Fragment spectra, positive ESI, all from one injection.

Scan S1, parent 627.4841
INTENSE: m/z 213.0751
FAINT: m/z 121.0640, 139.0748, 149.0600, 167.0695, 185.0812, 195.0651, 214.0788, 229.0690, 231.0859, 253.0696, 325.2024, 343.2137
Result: Tentative composition C36H67O8+. Confidence 0.53. Observed at 8.2 min.
Annotated peaks: 121.0640 C8H9O+ | 139.0748 C8H11O2+ | 149.0600 C9H9O2+ | 167.0695 C9H11O3+ | 185.0812 C9H13O4+ | 195.0651 C10H11O4+ | 213.0751 C10H13O5+ | 229.0690 C10H13O6+ | 231.0859 C10H15O6+ | 253.0696 C12H13O6+ | 325.2024 C18H29O5+

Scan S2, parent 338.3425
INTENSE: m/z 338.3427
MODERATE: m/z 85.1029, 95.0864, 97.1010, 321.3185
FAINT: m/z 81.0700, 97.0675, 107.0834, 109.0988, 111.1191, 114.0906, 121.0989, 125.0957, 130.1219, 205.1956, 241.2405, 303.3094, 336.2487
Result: Likely the lipid FA 22:1 amide (C22H43NO, [M+H]+). Observed at 8.2 min.

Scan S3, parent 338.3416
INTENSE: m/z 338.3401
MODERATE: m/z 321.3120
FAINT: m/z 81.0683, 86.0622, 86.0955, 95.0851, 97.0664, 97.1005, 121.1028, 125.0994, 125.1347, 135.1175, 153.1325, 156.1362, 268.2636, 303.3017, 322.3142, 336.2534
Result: The ion is C22H44NO+. This scan alone may not settle the call. Observed at 8.2 min.

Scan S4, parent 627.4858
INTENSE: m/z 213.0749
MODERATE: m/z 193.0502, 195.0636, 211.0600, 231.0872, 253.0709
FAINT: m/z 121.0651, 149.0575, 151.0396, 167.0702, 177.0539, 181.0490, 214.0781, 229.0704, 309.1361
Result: Tentative composition C36H67O8+. Confidence 0.53. Observed at 8.2 min.
Annotated peaks: 121.0651 C8H9O+ | 151.0396 C8H7O3+ | 167.0702 C9H11O3+ | 177.0539 C10H9O3+ | 181.0490 C9H9O4+ | 193.0502 C10H9O4+ | 195.0636 C10H11O4+ | 211.0600 C10H11O5+ | 213.0749 C10H13O5+ | 229.0704 C10H13O6+ | 231.0872 C10H15O6+ | 253.0709 C12H13O6+

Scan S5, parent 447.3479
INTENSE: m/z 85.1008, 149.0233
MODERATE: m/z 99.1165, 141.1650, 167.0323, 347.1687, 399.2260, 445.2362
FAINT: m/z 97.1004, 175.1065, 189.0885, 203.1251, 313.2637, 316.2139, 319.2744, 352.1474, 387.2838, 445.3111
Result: Ion C28H47O4+, likely [M+H]+ of C28H46O4; structure open. Observed at 8.2 min.

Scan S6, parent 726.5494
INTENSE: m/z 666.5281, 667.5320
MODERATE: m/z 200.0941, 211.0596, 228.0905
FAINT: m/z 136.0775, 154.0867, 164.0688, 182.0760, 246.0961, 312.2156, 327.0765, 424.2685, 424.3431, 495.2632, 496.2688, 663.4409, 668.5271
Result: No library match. Formula: undetermined. Precursor loses C2H4O2 to 666.5281. Observed at 8.3 min.

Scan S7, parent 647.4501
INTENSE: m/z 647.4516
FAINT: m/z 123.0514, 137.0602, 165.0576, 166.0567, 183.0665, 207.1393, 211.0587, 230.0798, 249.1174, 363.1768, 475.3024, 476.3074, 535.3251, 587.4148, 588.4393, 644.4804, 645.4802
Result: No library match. Formula: undetermined. Observed at 8.3 min.

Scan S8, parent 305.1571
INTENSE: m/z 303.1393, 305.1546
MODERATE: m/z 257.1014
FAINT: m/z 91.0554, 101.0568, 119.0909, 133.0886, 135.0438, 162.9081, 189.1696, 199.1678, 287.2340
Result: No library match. Candidate ion formulas, none certain: C18H25O2S+ 0.10. Observed at 8.3 min.

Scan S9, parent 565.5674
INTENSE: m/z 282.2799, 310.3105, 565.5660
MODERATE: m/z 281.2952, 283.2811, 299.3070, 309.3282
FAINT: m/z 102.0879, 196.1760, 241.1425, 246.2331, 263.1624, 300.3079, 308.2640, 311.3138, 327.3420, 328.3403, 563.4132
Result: Tentative composition C36H73N2O2+. The call may need more than this one scan. Confidence 0.70. Observed at 8.4 min.
Annotated peaks: 281.2952 C18H37N2+ | 282.2799 C18H36NO+ | 299.3070 C18H39N2O+ | 310.3105 C20H40NO+ | 565.5660 C36H73N2O2+ precursor
Candidates for C36H72N2O2 [M+H]+, with the chance of each: N-[2-(hexadecanoylamino)ethyl]octadecanamide, CCCCCCCCCCCCCCCCCC(=O)NCCNC(=O)CCCCCCCCCCCCCCC (10%) | CCCCCCCCCCCCCCCC(=O)NCCN(CC)C(=O)CCCCCCCCCCCCCCC (in silico) (4%) | none of these (86%)

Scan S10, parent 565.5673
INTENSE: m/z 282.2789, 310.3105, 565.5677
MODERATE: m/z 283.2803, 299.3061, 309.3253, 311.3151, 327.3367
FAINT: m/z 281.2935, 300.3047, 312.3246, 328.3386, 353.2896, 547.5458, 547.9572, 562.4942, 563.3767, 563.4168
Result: Likely N-[2-(hexadecanoylamino)ethyl]octadecanamide, CCCCCCCCCCCCCCCCCC(=O)NCCNC(=O)CCCCCCCCCCCCCCC or a close isomer (C36H72N2O2, [M+H]+). Confidence 0.71. Observed at 8.4 min.
Annotated peaks: 281.2935 C18H37N2+ | 282.2789 C18H36NO+ | 299.3061 C18H39N2O+ | 309.3253 C20H41N2+ | 310.3105 C20H40NO+ | 312.3246 C20H42NO+ | 327.3367 C20H43N2O+ | 565.5677 C36H73N2O2+ precursor
Candidates for C36H72N2O2 [M+H]+, with the chance of each: N-[2-(hexadecanoylamino)ethyl]octadecanamide, CCCCCCCCCCCCCCCCCC(=O)NCCNC(=O)CCCCCCCCCCCCCCC (71%) | none of these (29%)

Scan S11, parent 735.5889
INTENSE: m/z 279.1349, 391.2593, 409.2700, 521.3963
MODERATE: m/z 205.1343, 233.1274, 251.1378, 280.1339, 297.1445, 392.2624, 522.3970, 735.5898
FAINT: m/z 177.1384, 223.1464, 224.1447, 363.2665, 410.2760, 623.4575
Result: Ion C43H79N2O7+, likely [M+H]+ of C43H78N2O7; structure open. Confidence 0.78. Observed at 8.4 min.
Annotated peaks: 177.1384 C11H17N2+ | 205.1343 C12H17N2O+ | 223.1464 C17H19+ | 233.1274 C13H17N2O2+ | 251.1378 C13H19N2O3+ | 279.1349 C14H19N2O4+ | 280.1339 C18H18NO2+ | 297.1445 C14H21N2O5+ | 363.2665 C26H35O+ | 391.2593 C22H35N2O4+ | 409.2700 C22H37N2O5+ | 521.3963 C30H53N2O5+ | 735.5898 C43H79N2O7+ precursor

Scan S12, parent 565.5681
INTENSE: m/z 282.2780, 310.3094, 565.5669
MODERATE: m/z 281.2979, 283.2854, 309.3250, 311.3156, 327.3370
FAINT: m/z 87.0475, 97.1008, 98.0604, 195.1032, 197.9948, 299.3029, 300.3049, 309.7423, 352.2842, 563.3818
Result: Likely N-[2-(hexadecanoylamino)ethyl]octadecanamide, CCCCCCCCCCCCCCCCCC(=O)NCCNC(=O)CCCCCCCCCCCCCCC or a close isomer (C36H72N2O2, [M+H]+). Confidence 0.71. Observed at 8.4 min.
Annotated peaks: 97.1008 C7H13+ | 98.0604 C5H8NO+ | 282.2780 C18H36NO+ | 309.3250 C20H41N2+ | 310.3094 C20H40NO+ | 327.3370 C20H43N2O+ | 565.5669 C36H73N2O2+ precursor
Candidates for C36H72N2O2 [M+H]+, with the chance of each: N-[2-(hexadecanoylamino)ethyl]octadecanamide, CCCCCCCCCCCCCCCCCC(=O)NCCNC(=O)CCCCCCCCCCCCCCC (71%) | none of these (29%)

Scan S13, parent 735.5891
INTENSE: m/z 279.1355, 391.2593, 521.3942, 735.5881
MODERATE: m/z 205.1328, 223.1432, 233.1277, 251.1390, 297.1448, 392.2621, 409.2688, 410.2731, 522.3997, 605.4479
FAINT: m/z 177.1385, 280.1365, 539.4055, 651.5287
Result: Ion C43H79N2O7+, likely [M+H]+ of C43H78N2O7; structure open. Confidence 0.79. Observed at 8.4 min.
Annotated peaks: 177.1385 C11H17N2+ | 205.1328 C12H17N2O+ | 223.1432 C12H19N2O2+ | 233.1277 C13H17N2O2+ | 251.1390 C13H19N2O3+ | 297.1448 C14H21N2O5+ | 391.2593 C22H35N2O4+ | 409.2688 C22H37N2O5+ | 521.3942 C30H53N2O5+ | 539.4055 C30H55N2O6+ | 605.4479 C35H61N2O6+ | 651.5287 C38H71N2O6+ loss of C5H8O | 735.5881 C43H79N2O7+ precursor

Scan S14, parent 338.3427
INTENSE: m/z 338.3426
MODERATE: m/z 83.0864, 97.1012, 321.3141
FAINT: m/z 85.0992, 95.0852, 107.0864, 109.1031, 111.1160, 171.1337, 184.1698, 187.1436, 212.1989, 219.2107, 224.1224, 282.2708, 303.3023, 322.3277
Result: A weak lead: FA 22:1 amide, C22H43NO, [M+H]+. Observed at 8.5 min.

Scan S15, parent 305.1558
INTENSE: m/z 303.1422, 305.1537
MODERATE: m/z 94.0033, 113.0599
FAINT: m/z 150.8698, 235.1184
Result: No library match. Candidate ion formulas, none certain: C12H26NaO7+ 0.12. Observed at 8.5 min.

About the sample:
Instrument: maXis
This injection: run type: blank
Study: AMG 500 09202016
Repository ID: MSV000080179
